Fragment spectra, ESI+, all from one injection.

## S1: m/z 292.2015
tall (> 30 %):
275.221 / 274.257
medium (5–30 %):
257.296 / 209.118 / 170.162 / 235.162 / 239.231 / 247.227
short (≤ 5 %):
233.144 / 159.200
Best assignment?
Composition C16H26N3O2+; not identified further. A better scan would help confirm this. Retention 5.0 min.

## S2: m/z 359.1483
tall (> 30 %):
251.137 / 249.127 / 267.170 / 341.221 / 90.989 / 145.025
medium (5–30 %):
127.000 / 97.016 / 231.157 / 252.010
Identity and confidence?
Composition C20H23O6+; not identified further. A better scan would help confirm this. Much of the strong signal is not assigned to this ion. Retention 5.1 min.

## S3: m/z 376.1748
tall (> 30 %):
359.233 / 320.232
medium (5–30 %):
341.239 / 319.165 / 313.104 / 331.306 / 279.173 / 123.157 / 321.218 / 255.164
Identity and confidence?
Ion formula probably C20H26NO6+. A better scan would help confirm this. Much of the strong signal is not assigned to this ion. Retention 4.9 min.

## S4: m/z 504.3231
tall (> 30 %):
375.171 [C21H28O4P+ loss of C8H19N] / 431.234 [C25H36O4P+ loss of C4H11N]
medium (5–30 %):
487.297 [C29H44O4P+ loss of NH3] / 319.109 [C17H20O4P+ loss of C12H27N]
What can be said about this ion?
Ion formula probably C29H47NO4P+. Retention 5.3 min.
Structure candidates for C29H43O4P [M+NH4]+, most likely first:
- CC(C)(C)c1cc2c(c(C(C)(C)C)c1)OP(=O)(O)Oc1c(cc(C(C)(C)C)cc1C(C)(C)C)C2: 0.47
- none of these: 0.53

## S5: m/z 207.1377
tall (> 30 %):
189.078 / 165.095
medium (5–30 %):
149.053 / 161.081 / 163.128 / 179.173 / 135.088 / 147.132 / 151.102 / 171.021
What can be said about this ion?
Composition C13H19O2+; not identified further. A better scan would help confirm this. Much of the strong signal is not assigned to this ion. Retention 5.4 min.

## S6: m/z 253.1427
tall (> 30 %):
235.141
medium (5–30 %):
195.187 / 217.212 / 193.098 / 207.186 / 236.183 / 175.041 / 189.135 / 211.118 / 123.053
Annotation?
Composition C14H21O4+; not identified further. A better scan would help confirm this. Much of the strong signal is not assigned to this ion. Retention 5.4 min.

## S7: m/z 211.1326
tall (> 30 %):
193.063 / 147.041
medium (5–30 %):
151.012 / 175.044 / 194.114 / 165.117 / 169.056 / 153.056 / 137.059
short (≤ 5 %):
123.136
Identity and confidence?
Composition C12H19O3+; not identified further. A better scan would help confirm this. Much of the strong signal is not assigned to this ion. Retention 5.4 min.

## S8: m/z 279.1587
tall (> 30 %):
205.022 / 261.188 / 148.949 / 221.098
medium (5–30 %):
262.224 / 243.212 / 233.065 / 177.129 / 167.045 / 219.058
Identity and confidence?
Composition C16H23O4+; not identified further. A better scan would help confirm this. Much of the strong signal is not assigned to this ion. Retention 5.0 min.

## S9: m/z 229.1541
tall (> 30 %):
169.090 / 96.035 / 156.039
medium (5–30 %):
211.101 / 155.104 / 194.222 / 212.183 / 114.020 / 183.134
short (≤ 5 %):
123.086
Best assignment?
Composition C11H21N2O3+; not identified further. A better scan would help confirm this. Much of the strong signal is not assigned to this ion. Retention 5.1 min.

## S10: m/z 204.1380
tall (> 30 %):
204.138 [C13H18NO+ precursor]
medium (5–30 %):
176.143 [C12H18N+ loss of CO] / 164.920
short (≤ 5 %):
187.116 / 176.079 / 162.929 / 177.091 / 93.057 [C6H7N+•] / 106.065 [C7H8N+ loss of C6H10O] / 149.060
What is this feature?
Ion formula probably C13H18NO+. Retention 5.1 min.

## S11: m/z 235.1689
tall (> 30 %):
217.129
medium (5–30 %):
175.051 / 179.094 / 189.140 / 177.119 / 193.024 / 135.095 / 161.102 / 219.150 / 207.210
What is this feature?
Ion formula probably C15H23O2+. A better scan would help confirm this. Much of the strong signal is not assigned to this ion. Retention 4.9 min.

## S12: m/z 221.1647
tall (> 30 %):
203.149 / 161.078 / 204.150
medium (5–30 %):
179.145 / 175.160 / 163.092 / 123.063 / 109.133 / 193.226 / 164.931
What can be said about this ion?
Ion formula probably C13H21N2O+. A better scan would help confirm this. Much of the strong signal is not assigned to this ion. Retention 4.6 min.

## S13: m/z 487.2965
tall (> 30 %):
375.171 [C21H28O4P+ loss of C8H16]
medium (5–30 %):
319.109 [C17H20O4P+ loss of C12H24] / 431.233 [C25H36O4P+ loss of C4H8]
Identity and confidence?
Tentatively CC(C)(C)c1cc2c(c(C(C)(C)C)c1)OP(=O)(O)Oc1c(cc(C(C)(C)C)cc1C(C)(C)C)C2 (C29H43O4P, [M+H]+). Retention 5.3 min.
Structure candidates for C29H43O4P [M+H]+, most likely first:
- CC(C)(C)c1cc2c(c(C(C)(C)C)c1)OP(=O)(O)Oc1c(cc(C(C)(C)C)cc1C(C)(C)C)C2: 0.53
- CC(C)(C)c1ccc2c(C(C)(C)C)c1Cc1c(C(C)(C)C)ccc(c1C(C)(C)C)OP(=O)(O)O2: 0.04
- COP1(=O)Oc2c(cc(C(C)(C)C)cc2C(C)(C)C)-c2cc(C(C)(C)C)cc(C(C)(C)C)c2O1: 0.04
- CC(C)(C)c1cc2c(c(C(C)(C)C)c1)Cc1c(cc(C(C)(C)C)cc1C(C)(C)C)OP(=O)(O)O2: 0.04
- none of these: 0.35

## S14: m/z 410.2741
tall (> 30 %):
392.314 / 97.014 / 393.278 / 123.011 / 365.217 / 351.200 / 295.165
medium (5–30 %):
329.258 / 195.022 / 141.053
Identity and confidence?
Mass differences fit C2H7N to 365.217, C3H9N to 351.200. Retention 4.6 min.

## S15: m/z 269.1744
tall (> 30 %):
251.165 [C15H23O3+ loss of H2O]
medium (5–30 %):
233.145 / 252.203 / 223.203 / 123.009 / 209.093 / 195.092 / 205.224 / 211.083 / 207.186
What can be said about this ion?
Ion formula probably C15H25O4+. Retention 4.9 min.

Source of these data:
Species: Homo sapiens
Acquired on: LTQ Orbitrap Velos
Preparation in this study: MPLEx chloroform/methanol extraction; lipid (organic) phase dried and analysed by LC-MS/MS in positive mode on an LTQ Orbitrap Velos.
Sample metadata: treatment: MERS-CoV delta35 mutant infection; material: Calu-3 2B4 cells; time: 3 hours; method: lipidomics, positive mode
Title: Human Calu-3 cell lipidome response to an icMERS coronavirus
